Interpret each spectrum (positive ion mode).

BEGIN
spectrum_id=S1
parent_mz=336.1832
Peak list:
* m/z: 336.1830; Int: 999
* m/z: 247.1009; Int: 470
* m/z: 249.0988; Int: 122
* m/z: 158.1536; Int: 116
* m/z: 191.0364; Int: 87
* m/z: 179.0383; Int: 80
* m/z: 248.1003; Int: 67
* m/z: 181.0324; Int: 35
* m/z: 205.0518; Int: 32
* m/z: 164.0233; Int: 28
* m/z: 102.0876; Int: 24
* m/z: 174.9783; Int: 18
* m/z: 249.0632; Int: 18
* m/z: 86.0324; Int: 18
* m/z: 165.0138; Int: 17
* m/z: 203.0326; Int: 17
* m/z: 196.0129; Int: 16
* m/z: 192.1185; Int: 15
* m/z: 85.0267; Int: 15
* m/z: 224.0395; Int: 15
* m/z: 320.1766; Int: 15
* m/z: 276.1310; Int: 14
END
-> Ion formula C18H27ClN3O+; adduct and structure open. A better scan would help confirm this. Observed at 2.1 min.

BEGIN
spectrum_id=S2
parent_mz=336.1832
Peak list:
* m/z: 336.1827; Int: 999 (precursor)
* m/z: 247.0980; Int: 616 (C14H16ClN2+)
* m/z: 249.0956; Int: 107
* m/z: 191.0387; Int: 96
* m/z: 248.1103; Int: 88
* m/z: 179.0367; Int: 80 (C9H8ClN2+)
* m/z: 158.1526; Int: 72 (C9H20NO+)
* m/z: 102.0873; Int: 51
* m/z: 181.0364; Int: 48
* m/z: 166.0218; Int: 44
* m/z: 144.0678; Int: 41
* m/z: 156.0691; Int: 33
* m/z: 159.0699; Int: 30
* m/z: 157.1352; Int: 29
* m/z: 131.9913; Int: 28
* m/z: 250.1000; Int: 28
* m/z: 180.0332; Int: 26
* m/z: 332.1970; Int: 25
* m/z: 155.0631; Int: 24
* m/z: 90.0916; Int: 21
* m/z: 129.0506; Int: 21
* m/z: 221.0642; Int: 21
END
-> [M+H]+ of C18H26ClN3O; best candidate, uncertain: Hydroxychloroquine, CCN(CCO)CCCC(C)Nc1ccnc2cc(Cl)ccc12. Observed at 2.1 min.
Chance of each structure for C18H26ClN3O [M+H]+: 0.56 Hydroxychloroquine, CCN(CCO)CCCC(C)Nc1ccnc2cc(Cl)ccc12; 0.10 CCN(CCO)CCCC(C)Nc1ccnc2ccc(Cl)cc12; 0.34 not listed

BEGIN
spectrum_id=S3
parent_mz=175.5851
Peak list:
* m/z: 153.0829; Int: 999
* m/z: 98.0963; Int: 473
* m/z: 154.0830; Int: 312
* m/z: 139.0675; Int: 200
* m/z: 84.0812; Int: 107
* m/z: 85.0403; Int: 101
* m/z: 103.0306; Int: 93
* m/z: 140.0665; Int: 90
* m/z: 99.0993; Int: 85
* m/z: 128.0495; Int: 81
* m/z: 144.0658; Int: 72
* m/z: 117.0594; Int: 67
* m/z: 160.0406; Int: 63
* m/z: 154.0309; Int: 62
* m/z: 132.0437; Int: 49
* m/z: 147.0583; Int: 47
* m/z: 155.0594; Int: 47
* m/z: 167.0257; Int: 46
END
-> No formula scored well. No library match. Observed at 2.3 min.

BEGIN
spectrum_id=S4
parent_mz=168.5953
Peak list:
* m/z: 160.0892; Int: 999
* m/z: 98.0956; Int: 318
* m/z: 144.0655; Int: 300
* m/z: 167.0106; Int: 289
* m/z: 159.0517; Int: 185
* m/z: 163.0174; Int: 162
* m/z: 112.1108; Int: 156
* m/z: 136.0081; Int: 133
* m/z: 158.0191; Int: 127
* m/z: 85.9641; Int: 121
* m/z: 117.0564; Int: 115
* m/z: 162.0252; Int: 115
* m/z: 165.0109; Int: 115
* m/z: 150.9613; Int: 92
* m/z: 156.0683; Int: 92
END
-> No formula scored well. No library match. Observed at 2.2 min.

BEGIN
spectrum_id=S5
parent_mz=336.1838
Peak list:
* m/z: 336.1833; Int: 999 (precursor)
* m/z: 247.0992; Int: 667 (C14H16ClN2+)
* m/z: 191.0364; Int: 220 (C10H8ClN2+)
* m/z: 179.0332; Int: 173
* m/z: 249.0989; Int: 132
* m/z: 248.1036; Int: 126
* m/z: 158.1617; Int: 112
* m/z: 102.0937; Int: 65
* m/z: 181.0327; Int: 55
* m/z: 120.0783; Int: 40
* m/z: 133.0529; Int: 40 (C5H10ClN2+)
* m/z: 305.1546; Int: 37
* m/z: 167.0766; Int: 36
* m/z: 196.0570; Int: 36
* m/z: 291.0647; Int: 36
* m/z: 178.0280; Int: 34
* m/z: 214.0471; Int: 32
* m/z: 121.0825; Int: 31
* m/z: 317.1139; Int: 31
* m/z: 143.0816; Int: 30
* m/z: 92.0556; Int: 29
* m/z: 141.0049; Int: 29
END
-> [M+H]+ of C18H26ClN3O; best candidate, uncertain: Hydroxychloroquine, CCN(CCO)CCCC(C)Nc1ccnc2cc(Cl)ccc12. Observed at 2.1 min.
Chance of each structure for C18H26ClN3O [M+H]+: 0.56 Hydroxychloroquine, CCN(CCO)CCCC(C)Nc1ccnc2cc(Cl)ccc12; 0.44 not listed

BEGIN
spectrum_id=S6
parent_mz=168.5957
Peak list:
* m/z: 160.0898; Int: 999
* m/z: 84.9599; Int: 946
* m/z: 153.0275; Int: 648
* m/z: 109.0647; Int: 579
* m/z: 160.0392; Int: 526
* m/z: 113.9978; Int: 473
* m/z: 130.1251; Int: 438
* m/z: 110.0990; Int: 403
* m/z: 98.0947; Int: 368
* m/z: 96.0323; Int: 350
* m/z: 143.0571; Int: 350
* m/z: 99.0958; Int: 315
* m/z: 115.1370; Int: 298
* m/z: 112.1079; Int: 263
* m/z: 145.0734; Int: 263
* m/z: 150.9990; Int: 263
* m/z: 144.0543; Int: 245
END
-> No formula scored well. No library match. Observed at 2.3 min.

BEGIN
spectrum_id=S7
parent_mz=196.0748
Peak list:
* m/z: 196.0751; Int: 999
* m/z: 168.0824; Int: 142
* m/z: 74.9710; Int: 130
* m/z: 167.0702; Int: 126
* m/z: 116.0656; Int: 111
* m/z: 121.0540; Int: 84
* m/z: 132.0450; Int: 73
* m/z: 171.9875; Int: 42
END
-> Best ion formula, uncertain: C13H10NO+. Observed at 2.4 min.

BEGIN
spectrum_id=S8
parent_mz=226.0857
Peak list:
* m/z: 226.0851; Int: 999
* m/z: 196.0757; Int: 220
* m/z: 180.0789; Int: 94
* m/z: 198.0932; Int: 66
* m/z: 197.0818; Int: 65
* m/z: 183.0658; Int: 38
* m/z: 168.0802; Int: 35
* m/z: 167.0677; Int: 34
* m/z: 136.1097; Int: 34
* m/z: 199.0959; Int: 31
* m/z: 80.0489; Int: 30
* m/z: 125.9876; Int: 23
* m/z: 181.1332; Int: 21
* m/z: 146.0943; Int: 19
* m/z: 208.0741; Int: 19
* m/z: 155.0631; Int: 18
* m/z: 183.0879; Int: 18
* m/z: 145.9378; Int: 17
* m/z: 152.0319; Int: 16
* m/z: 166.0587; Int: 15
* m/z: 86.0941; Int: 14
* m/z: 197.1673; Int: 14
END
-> Ion C14H12NO2+, likely [M+H]+ of C14H11NO2; structure open. Observed at 2.2 min.

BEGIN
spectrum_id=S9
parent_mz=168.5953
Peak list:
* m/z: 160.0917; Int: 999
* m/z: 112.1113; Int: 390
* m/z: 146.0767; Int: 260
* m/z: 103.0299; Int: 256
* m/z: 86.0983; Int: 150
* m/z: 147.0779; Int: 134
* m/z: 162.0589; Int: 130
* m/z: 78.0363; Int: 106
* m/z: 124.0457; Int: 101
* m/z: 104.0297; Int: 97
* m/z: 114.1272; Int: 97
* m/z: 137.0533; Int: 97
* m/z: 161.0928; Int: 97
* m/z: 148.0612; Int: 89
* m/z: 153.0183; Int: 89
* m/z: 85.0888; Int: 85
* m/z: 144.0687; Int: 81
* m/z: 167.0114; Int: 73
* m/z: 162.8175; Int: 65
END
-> No formula scored well. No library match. Observed at 2.1 min.

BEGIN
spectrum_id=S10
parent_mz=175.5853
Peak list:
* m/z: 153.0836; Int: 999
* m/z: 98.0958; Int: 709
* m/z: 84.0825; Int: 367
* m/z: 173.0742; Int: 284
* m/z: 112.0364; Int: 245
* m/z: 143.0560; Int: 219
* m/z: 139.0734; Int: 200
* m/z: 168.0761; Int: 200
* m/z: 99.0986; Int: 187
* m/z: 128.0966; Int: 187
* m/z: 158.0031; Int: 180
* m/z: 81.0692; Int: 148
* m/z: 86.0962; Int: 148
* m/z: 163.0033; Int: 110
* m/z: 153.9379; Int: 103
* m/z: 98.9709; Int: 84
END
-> No formula scored well. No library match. Observed at 2.3 min.

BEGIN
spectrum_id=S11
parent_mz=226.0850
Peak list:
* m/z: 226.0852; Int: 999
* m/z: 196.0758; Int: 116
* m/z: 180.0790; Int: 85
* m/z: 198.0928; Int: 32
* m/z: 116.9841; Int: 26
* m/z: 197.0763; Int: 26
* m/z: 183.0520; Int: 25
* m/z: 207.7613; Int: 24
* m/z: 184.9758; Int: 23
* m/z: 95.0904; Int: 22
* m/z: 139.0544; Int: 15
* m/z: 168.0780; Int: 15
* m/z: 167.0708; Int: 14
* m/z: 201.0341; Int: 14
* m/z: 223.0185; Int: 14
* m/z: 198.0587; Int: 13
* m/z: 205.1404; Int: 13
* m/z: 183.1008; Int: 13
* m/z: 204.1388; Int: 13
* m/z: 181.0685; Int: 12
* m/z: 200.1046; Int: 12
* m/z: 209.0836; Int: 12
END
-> Best ion formula, uncertain: C14H12NO2+. Observed at 2.2 min.

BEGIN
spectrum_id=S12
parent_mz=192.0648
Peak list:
* m/z: 146.0601; Int: 999 (C9H8NO+)
* m/z: 174.0528; Int: 278
* m/z: 128.0512; Int: 184
* m/z: 147.0641; Int: 146
* m/z: 192.0666; Int: 71 (precursor)
* m/z: 118.0640; Int: 59 (C8H8N+)
* m/z: 187.0870; Int: 48
* m/z: 129.0533; Int: 32
* m/z: 127.1110; Int: 30
* m/z: 132.0421; Int: 29
* m/z: 146.0230; Int: 26
* m/z: 167.9686; Int: 24
* m/z: 146.1844; Int: 22
* m/z: 169.0992; Int: 22
* m/z: 91.0551; Int: 21
* m/z: 109.0303; Int: 19
* m/z: 115.0581; Int: 19
END
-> [M+H]+ of C10H9NO3; best candidate, uncertain: (2-oxo-2,3-dihydro-1H-indol-3-yl)acetic acid, O=C(O)CC1C(O)=Nc2ccccc21. A better scan would help confirm this. Observed at 2.3 min.
Chance of each structure for C10H9NO3 [M+H]+: 0.57 (2-oxo-2,3-dihydro-1H-indol-3-yl)acetic acid, O=C(O)CC1C(O)=Nc2ccccc21; 0.04 5-hydroxyindole-3-acetic acid, O=C(O)Cc1c[nH]c2ccc(O)cc12; 0.39 not listed

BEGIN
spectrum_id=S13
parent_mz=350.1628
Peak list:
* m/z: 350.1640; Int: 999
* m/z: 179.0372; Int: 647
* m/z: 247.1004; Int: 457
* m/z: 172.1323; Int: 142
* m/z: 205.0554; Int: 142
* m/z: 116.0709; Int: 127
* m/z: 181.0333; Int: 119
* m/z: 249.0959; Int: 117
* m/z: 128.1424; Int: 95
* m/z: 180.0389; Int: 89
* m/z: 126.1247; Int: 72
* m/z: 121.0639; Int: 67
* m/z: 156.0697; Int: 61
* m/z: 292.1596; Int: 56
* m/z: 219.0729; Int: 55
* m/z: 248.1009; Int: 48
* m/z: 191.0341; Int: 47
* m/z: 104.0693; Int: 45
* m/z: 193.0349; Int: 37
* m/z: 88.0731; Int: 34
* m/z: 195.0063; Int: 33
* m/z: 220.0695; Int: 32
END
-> Fragments with one fitting formula: 128.1424 C8H18N+, 116.0709 C5H10NO2+, 104.0693 C4H10NO2+. No formula scored well. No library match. Observed at 2.3 min.

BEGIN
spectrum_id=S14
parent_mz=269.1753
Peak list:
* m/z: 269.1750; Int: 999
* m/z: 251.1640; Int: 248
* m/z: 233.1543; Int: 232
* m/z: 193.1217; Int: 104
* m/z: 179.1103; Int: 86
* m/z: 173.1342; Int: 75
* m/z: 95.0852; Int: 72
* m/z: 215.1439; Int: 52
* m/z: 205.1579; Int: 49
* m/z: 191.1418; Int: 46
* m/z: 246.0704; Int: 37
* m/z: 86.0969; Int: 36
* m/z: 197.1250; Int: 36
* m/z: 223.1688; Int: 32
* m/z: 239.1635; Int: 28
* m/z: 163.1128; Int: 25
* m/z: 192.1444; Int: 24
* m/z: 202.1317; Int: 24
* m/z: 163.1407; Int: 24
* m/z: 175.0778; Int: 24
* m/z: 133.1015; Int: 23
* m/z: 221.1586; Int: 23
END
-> Neutral losses: H2O to 251.1640, 2 H2O to 233.1543, 3 H2O to 215.1439, CH2O2 + H2O to 205.1579. Fragments with one fitting formula: 133.1015 C10H13+, 95.0852 C7H11+, 86.0969 C5H12N+. No formula scored well. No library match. Observed at 2.4 min.

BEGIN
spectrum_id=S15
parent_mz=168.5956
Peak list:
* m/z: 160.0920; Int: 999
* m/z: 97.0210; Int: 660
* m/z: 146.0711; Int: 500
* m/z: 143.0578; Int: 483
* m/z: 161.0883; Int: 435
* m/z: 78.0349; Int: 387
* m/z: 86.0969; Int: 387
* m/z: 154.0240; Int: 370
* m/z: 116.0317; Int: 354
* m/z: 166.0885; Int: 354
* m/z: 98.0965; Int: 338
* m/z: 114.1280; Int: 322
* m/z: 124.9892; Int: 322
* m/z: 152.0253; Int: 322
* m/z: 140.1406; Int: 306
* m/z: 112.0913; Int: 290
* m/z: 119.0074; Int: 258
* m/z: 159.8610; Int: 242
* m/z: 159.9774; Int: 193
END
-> No formula scored well. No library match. Observed at 2.2 min.

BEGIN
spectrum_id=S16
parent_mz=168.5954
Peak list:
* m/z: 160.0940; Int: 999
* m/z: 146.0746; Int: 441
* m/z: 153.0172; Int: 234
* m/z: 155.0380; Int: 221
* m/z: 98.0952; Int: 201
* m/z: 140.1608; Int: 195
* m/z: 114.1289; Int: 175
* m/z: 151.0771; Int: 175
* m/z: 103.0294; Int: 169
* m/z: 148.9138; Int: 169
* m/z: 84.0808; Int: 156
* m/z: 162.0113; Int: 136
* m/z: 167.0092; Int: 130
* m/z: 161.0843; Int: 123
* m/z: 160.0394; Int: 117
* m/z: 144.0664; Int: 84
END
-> No formula scored well. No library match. Observed at 2.1 min.

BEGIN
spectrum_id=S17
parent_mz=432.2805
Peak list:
* m/z: 133.0856; Int: 999 (C6H13O3+ from *CCOCCOCCO)
* m/z: 415.2532; Int: 819 (C18H39O10+)
* m/z: 89.0602; Int: 528 (C4H9O2+ from *CCOCCO)
* m/z: 177.1116; Int: 382 (C8H17O4+ from *CCOCCOCCOCCO)
* m/z: 201.1231; Int: 348
* m/z: 120.0820; Int: 336
* m/z: 86.0968; Int: 199
* m/z: 327.2047; Int: 127 (C17H29NO5+•)
* m/z: 107.0729; Int: 82
* m/z: 371.2272; Int: 82 (C16H35O9+ from *OCCOCCOCCOCCOCCOCCOCCOCCO)
* m/z: 416.2514; Int: 80
* m/z: 88.0408; Int: 70
* m/z: 112.0879; Int: 66
* m/z: 133.0605; Int: 64
* m/z: 229.1175; Int: 63
* m/z: 265.1630; Int: 60
* m/z: 175.1015; Int: 55
* m/z: 283.1768; Int: 55
* m/z: 400.2297; Int: 53
* m/z: 185.1115; Int: 48
* m/z: 326.0559; Int: 47
* m/z: 134.0880; Int: 46
END
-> [M+NH4]+ of C18H38O10, probably Nonaethylene glycol, OCCOCCOCCOCCOCCOCCOCCOCCOCCO. Observed at 2.5 min.
Chance of each structure for C18H38O10 [M+NH4]+: 0.80 Nonaethylene glycol, OCCOCCOCCOCCOCCOCCOCCOCCOCCO; 0.20 not listed

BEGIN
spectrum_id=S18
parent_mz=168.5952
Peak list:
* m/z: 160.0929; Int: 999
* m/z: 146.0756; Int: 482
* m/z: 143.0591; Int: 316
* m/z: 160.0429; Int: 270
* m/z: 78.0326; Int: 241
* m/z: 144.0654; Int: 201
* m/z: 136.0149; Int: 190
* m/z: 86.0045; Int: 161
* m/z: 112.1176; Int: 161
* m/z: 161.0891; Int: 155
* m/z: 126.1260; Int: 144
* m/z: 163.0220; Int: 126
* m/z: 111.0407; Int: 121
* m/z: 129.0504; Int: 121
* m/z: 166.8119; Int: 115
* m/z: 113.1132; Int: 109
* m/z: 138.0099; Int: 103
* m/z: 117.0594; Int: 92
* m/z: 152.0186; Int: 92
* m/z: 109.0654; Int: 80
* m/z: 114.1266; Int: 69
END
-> No formula scored well. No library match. Observed at 2.1 min.

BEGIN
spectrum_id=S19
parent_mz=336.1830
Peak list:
* m/z: 336.1833; Int: 999 (precursor)
* m/z: 247.0988; Int: 638 (C14H16ClN2+)
* m/z: 158.1528; Int: 160 (C9H20NO+)
* m/z: 249.0974; Int: 113
* m/z: 179.0356; Int: 104 (C9H8ClN2+)
* m/z: 248.0990; Int: 95
* m/z: 191.0330; Int: 44
* m/z: 102.0920; Int: 35 (C5H12NO+)
* m/z: 205.0472; Int: 29
* m/z: 159.1562; Int: 24
* m/z: 248.0589; Int: 23
* m/z: 177.0349; Int: 22
* m/z: 275.1075; Int: 20
* m/z: 84.0781; Int: 19
* m/z: 149.1351; Int: 18
* m/z: 156.0710; Int: 17
* m/z: 192.0354; Int: 16
* m/z: 204.0542; Int: 16
* m/z: 333.3657; Int: 16
* m/z: 288.1037; Int: 15
* m/z: 150.0511; Int: 13
* m/z: 166.0214; Int: 13
END
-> [M+H]+ of C18H26ClN3O; best candidate, uncertain: Hydroxychloroquine, CCN(CCO)CCCC(C)Nc1ccnc2cc(Cl)ccc12. Class: Quinolines and derivatives. A better scan would help confirm this. Observed at 2.1 min.
Chance of each structure for C18H26ClN3O [M+H]+: 0.52 Hydroxychloroquine, CCN(CCO)CCCC(C)Nc1ccnc2cc(Cl)ccc12; 0.48 not listed

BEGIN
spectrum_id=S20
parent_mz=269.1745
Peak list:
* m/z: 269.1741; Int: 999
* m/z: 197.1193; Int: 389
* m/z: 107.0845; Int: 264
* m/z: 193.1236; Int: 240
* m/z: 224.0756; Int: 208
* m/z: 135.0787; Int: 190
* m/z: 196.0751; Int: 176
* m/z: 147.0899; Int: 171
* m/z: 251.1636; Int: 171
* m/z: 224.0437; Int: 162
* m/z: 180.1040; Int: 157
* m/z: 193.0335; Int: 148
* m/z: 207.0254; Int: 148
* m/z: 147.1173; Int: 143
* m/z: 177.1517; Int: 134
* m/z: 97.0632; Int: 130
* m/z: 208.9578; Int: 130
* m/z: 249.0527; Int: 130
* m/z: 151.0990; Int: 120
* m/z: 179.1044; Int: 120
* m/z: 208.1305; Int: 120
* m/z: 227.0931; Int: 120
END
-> Best ion formula, uncertain: C15H25O4+. Some main peaks are unassigned, so the spectrum may be mixed. Observed at 2.5 min.

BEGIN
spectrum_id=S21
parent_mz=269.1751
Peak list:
* m/z: 269.1748; Int: 999 (precursor)
* m/z: 233.1532; Int: 250 (C15H21O2+)
* m/z: 251.1652; Int: 199
* m/z: 191.1416; Int: 93 (C13H19O+)
* m/z: 193.1227; Int: 93 (C12H17O2+)
* m/z: 179.1059; Int: 88 (C11H15O2+)
* m/z: 215.1432; Int: 77 (C15H19O+)
* m/z: 205.1561; Int: 63
* m/z: 173.1324; Int: 56 (C13H17+)
* m/z: 175.1144; Int: 52
* m/z: 119.0846; Int: 51 (C9H11+)
* m/z: 151.1114; Int: 51 (C10H15O+)
* m/z: 223.1734; Int: 37
* m/z: 203.1422; Int: 36 (C14H19O+)
* m/z: 252.1693; Int: 36
* m/z: 187.1481; Int: 35 (C14H19+)
* m/z: 105.0703; Int: 35 (C8H9+)
* m/z: 221.1477; Int: 34
* m/z: 180.1114; Int: 29
* m/z: 109.1033; Int: 27
* m/z: 133.0969; Int: 25
* m/z: 234.1548; Int: 24
END
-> Ion C15H25O4+, likely [M+H]+ of C15H24O4; structure open. Observed at 2.3 min.
Chance of each structure for C15H24O4 [M+H]+: 0.10 Deoxydihydro-artemisinin, CC1CCC2C(C)C(O)OC3OC4(C)CCC1C32O4; 0.03 CC1CCC2C(C)COC3OC4(C)CCC1C32OO4; 0.87 not listed

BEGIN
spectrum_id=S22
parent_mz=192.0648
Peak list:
* m/z: 146.0600; Int: 999 (C9H8NO+)
* m/z: 174.0537; Int: 522 (C10H8NO2+)
* m/z: 128.0518; Int: 184
* m/z: 192.0640; Int: 184 (precursor)
* m/z: 146.0379; Int: 151
* m/z: 117.0543; Int: 89
* m/z: 147.0638; Int: 82
* m/z: 121.1030; Int: 79
* m/z: 132.0389; Int: 76
* m/z: 151.0609; Int: 72
* m/z: 133.0658; Int: 69
* m/z: 159.0195; Int: 69
* m/z: 175.1099; Int: 59
END
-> [M+H]+ of C10H9NO3; best candidate, uncertain: (2-oxo-2,3-dihydro-1H-indol-3-yl)acetic acid, O=C(O)CC1C(O)=Nc2ccccc21. A better scan would help confirm this. Observed at 2.3 min.
Chance of each structure for C10H9NO3 [M+H]+: 0.57 (2-oxo-2,3-dihydro-1H-indol-3-yl)acetic acid, O=C(O)CC1C(O)=Nc2ccccc21; 0.04 5-hydroxyindole-3-acetic acid, O=C(O)Cc1c[nH]c2ccc(O)cc12; 0.39 not listed

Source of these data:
Instrument: maXis
Study design: Fecal samples from a twin cohort were analysed by untargeted LC-MS to find non-invasive biomarkers of disease severity in non-alcoholic fatty liver disease. Healthy participants are compared with people with liver cirrhosis.
Run type: blank
Method: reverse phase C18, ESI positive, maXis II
Title: twin study
